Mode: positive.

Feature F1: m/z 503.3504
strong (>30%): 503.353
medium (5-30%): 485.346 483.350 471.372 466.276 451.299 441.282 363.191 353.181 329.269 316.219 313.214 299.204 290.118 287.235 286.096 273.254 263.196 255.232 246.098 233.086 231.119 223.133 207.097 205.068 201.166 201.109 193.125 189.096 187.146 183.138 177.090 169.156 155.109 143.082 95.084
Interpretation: Ion formula probably C25H52NaO8+. This ion alone may not settle the call. Retention 6.0 min.

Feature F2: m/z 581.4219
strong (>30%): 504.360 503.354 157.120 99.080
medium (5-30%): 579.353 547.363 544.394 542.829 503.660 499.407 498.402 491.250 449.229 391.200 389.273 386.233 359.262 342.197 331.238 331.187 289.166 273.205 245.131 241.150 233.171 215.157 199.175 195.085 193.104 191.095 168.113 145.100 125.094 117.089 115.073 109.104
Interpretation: Ion formula C30H61O10+; adduct and structure open. This scan alone may not settle the call. Much of the strong signal is not assigned to this ion. Retention 6.0 min.

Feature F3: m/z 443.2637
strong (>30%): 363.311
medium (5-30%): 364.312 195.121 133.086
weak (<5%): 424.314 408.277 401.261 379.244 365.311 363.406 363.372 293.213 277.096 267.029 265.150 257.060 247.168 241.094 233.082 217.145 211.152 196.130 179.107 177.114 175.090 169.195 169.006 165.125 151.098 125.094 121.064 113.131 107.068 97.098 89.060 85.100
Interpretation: Likely CCCCCCCCCCCCOCCOCCOCCOCCOS(=O)(=O)O or a close isomer (C20H42O8S, [M+H]+). Confidence 0.72. Retention 6.2 min.
Possible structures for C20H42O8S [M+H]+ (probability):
- CCCCCCCCCCCCOCCOCCOCCOCCOS(=O)(=O)O, p=0.72
- none of these, p=0.28
Assigned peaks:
- m/z 363.311 C20H43O5+
- m/z 133.086 C6H13O3+
- m/z 89.060 C4H9O2+

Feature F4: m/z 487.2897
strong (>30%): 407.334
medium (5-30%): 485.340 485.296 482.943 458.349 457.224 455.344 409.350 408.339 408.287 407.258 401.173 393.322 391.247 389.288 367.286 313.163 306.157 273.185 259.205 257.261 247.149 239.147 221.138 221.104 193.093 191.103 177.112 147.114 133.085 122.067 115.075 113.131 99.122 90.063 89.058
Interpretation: [M+H]+ of C22H46O9S; a weak lead is C12-alkyl-5-ethoxy-sulfate, CCCCCCCCCCCCOCCOCCOCCOCCOCCOS(=O)(=O)O or something close to it. This scan alone may not settle the call. Confidence 0.68. Retention 6.2 min.
Possible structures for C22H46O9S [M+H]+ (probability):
- C12-alkyl-5-ethoxy-sulfate, CCCCCCCCCCCCOCCOCCOCCOCCOCCOS(=O)(=O)O, p=0.68
- none of these, p=0.32
Assigned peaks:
- m/z 407.334 C22H47O6+
- m/z 393.322 C21H45O6+
- m/z 391.247 C20H39O5S+
- m/z 389.288 C21H41O6+
- m/z 259.205 C18H27O+
- m/z 221.104 C9H17O6+
- m/z 177.112 C8H17O4+
- m/z 133.085 C6H13O3+
- m/z 115.075 C6H11O2+
- m/z 89.058 C4H9O2+

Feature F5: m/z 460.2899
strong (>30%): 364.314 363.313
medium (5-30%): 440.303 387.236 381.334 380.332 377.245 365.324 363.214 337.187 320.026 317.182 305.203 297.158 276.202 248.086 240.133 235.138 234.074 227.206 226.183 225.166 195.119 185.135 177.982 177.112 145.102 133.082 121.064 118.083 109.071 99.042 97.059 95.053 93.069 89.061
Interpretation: Ion formula probably C20H46NO8S+. This scan alone may not settle the call. Retention 6.2 min.

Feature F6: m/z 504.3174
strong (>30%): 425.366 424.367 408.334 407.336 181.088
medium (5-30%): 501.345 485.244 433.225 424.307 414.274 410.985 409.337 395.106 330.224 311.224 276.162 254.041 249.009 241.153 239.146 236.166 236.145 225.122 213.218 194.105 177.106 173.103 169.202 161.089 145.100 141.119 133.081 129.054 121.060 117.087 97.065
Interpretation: Ion formula probably C22H50NO9S+. This scan alone may not settle the call. Retention 6.3 min.

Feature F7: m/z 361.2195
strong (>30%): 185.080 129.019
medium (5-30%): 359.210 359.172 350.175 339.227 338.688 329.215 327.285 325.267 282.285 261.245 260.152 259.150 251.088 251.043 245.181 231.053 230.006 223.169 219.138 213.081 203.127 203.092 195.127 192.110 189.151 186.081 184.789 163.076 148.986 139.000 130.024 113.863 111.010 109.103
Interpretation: [M+H]+ of C18H32O7; best candidate, uncertain: Tributyl citrate, CCCCOC(=O)CC(O)(CC(=O)OCCCC)C(=O)OCCCC. Likely class: Carboxylic acids and derivatives. Confidence 0.58. Retention 6.3 min.
Possible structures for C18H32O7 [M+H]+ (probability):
- Tributyl citrate, CCCCOC(=O)CC(O)(CC(=O)OCCCC)C(=O)OCCCC, p=0.58
- CCCCOC(=O)CC(O)(CC(=O)OCC(C)C)C(=O)OCCCC, p=0.18
- tris(2-methylpropyl) 2-hydroxypropane-1,2,3-tricarboxylate, CC(C)COC(=O)CC(O)(CC(=O)OCC(C)C)C(=O)OCC(C)C, p=0.05
- none of these, p=0.19
Assigned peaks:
- m/z 261.245 C15H33O3+
- m/z 223.169 C14H23O2+
- m/z 203.127 C10H19O4+
- m/z 203.092 C9H15O5+
- m/z 185.080 C9H13O4+
- m/z 163.076 C10H11O2+
- m/z 129.019 C5H5O4+
- m/z 109.103 C8H13+

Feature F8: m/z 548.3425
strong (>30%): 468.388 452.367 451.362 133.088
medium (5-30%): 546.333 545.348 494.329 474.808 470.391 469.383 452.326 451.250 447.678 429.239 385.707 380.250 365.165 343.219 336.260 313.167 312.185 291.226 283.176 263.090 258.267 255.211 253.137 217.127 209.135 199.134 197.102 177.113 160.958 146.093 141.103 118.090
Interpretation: Ion formula probably C24H54NO10S+. This scan alone may not settle the call. Retention 6.3 min.

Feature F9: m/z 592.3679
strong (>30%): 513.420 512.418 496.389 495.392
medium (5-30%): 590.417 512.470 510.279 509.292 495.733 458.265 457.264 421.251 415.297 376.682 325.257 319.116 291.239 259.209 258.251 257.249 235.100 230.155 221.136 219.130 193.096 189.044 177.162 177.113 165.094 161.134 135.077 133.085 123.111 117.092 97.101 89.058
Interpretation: Ion formula probably C26H58NO11S+. This scan alone may not settle the call. Confidence 0.57. Retention 6.4 min.
Assigned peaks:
- m/z 496.389 C25H54NO8+
- m/z 495.392 C26H55O8+
- m/z 458.265 C19H40NO11+
- m/z 457.264 C20H41O11+
- m/z 325.257 C20H37OS+
- m/z 259.209 C15H31OS+
- m/z 257.249 C16H33O2+
- m/z 235.100 C10H19O4S+
- m/z 177.162 C13H21+
- m/z 177.113 C8H17O4+
- m/z 165.094 C7H17O2S+
- m/z 133.085 C6H13O3+
- m/z 117.092 C6H13O2+
- m/z 97.101 C7H13+
- m/z 89.058 C4H9O2+

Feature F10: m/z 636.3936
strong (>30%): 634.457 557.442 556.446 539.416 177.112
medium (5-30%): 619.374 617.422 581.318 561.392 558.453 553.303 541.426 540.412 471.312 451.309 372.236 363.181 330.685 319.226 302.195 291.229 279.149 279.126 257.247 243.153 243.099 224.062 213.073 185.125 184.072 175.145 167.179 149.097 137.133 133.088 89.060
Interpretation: Ion C28H62NO12S+, likely [M+NH4]+ of C28H58O12S; structure open. This scan alone may not settle the call. Confidence 0.79. Retention 6.4 min.
Possible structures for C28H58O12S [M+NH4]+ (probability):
- CCCCCCCCCCCCOCCOCCOCCOCCOCCOCCOCCOCCOS(=O)(=O)O, p=0.37
- none of these, p=0.63
Assigned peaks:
- m/z 619.374 C28H59O12S+
- m/z 540.412 C27H58NO9+
- m/z 539.416 C28H59O9+
- m/z 319.226 C20H31O3+
- m/z 291.229 C19H31O2+
- m/z 257.247 C16H33O2+
- m/z 243.099 C15H15O3+
- m/z 213.073 C14H13S+
- m/z 177.112 C8H17O4+
- m/z 167.179 C12H23+
- m/z 149.097 C10H13O+
- m/z 137.133 C10H17+
- m/z 89.060 C4H9O2+

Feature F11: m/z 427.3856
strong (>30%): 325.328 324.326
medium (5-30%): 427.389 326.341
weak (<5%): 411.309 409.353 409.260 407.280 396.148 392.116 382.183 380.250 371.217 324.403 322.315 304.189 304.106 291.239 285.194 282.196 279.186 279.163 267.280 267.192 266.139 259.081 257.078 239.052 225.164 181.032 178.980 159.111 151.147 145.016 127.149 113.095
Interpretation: [M+H]+ of C25H50N2O3; a weak lead is carboxymethyl-dimethyl-[3-(octadecanoylamino)propyl]azanium, CCCCCCCCCCCCCCCCCC(=O)NCCC[N+](C)(C)CC(=O)[O-] or something close to it. This scan alone may not settle the call. Confidence 0.55. Retention 6.4 min.
Possible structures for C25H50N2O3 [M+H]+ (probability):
- carboxymethyl-dimethyl-[3-(octadecanoylamino)propyl]azanium, CCCCCCCCCCCCCCCCCC(=O)NCCC[N+](C)(C)CC(=O)[O-], p=0.55
- CC(C)CCCCCCCCCCCCCCC(=O)NCCC[N+](C)(C)CC(=O)[O-], p=0.04
- none of these, p=0.41
Assigned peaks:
- m/z 427.389 precursor
- m/z 326.341 C21H44NO+
- m/z 324.326 C21H42NO+
- m/z 267.280 C17H35N2+
- m/z 151.147 C11H19+
- m/z 113.095 C7H13O+

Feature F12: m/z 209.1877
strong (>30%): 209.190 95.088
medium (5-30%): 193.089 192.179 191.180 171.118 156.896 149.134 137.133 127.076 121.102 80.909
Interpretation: Ion formula C14H25O+; adduct and structure open. This scan alone may not settle the call. Retention 6.5 min.

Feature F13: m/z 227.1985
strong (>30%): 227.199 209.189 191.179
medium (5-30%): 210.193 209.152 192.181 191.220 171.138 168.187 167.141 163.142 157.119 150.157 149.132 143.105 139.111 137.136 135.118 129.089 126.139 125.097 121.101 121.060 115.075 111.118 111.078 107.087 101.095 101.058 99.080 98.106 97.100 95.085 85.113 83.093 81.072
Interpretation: [M+H]+ of C14H26O2; a weak lead is delta-Tetradecalactone, CCCCCCCCCC1CCCC(=O)O1 or something close to it. Confidence 0.51. Retention 6.5 min.
Possible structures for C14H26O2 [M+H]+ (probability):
- delta-Tetradecalactone, CCCCCCCCCC1CCCC(=O)O1, p=0.36
- gamma-Tetradecalactone, CCCCCCCCCCC1CCC(=O)O1, p=0.07
- 8-heptyloxocan-2-one, CCCCCCCC1CCCCCC(=O)O1, p=0.04
- none of these, p=0.53
Assigned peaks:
- m/z 227.199 precursor
- m/z 209.189 C14H25O+
- m/z 191.179 C14H23+
- m/z 171.138 C10H19O2+
- m/z 167.141 C11H19O+
- m/z 149.132 C11H17+
- m/z 143.105 C8H15O2+
- m/z 139.111 C9H15O+
- m/z 129.089 C7H13O2+
- m/z 125.097 C8H13O+
- m/z 121.101 C9H13+
- m/z 115.075 C6H11O2+
- m/z 111.118 C8H15+
- m/z 107.087 C8H11+
- m/z 101.095 C6H13O+
- m/z 99.080 C6H11O+
- m/z 97.100 C7H13+
- m/z 95.085 C7H11+
- m/z 81.072 C6H9+

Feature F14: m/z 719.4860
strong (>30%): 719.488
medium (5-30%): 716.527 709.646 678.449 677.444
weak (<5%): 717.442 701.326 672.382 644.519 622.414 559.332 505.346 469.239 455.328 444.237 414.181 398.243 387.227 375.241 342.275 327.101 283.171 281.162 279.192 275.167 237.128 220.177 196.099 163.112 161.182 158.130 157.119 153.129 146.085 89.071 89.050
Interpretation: Ion formula probably C36H72NaO12+. This ion alone may not settle the call. Retention 6.6 min.

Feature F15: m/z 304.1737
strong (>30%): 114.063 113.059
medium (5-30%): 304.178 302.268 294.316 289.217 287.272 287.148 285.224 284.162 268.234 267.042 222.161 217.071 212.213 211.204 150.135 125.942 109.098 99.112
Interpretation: Ion formula probably C14H26NO6+. This scan alone may not settle the call. Much of the strong signal is not assigned to this ion. Retention 6.6 min.

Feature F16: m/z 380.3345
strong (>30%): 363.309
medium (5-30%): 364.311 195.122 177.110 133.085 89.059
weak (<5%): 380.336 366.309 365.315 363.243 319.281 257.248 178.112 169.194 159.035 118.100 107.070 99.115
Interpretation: Likely 3,6,9,12-Tetraoxatetracosan-1-ol, CCCCCCCCCCCCOCCOCCOCCOCCO or a close isomer (C20H42O5, [M+NH4]+). Confidence 0.83. Retention 6.7 min.
Possible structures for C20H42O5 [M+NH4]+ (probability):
- 3,6,9,12-Tetraoxatetracosan-1-ol, CCCCCCCCCCCCOCCOCCOCCOCCO, p=0.83
- none of these, p=0.17
Assigned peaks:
- m/z 380.336 precursor
- m/z 363.309 C20H43O5+
- m/z 195.122 C8H19O5+
- m/z 107.070 C4H11O3+

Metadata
Organism: Homo sapiens
Instrument: maXis
Clinical group: healthy
Method: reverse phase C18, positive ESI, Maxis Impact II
Time: Week 3
Material: skin swab, upper back
Data set: Lululemon clothes study
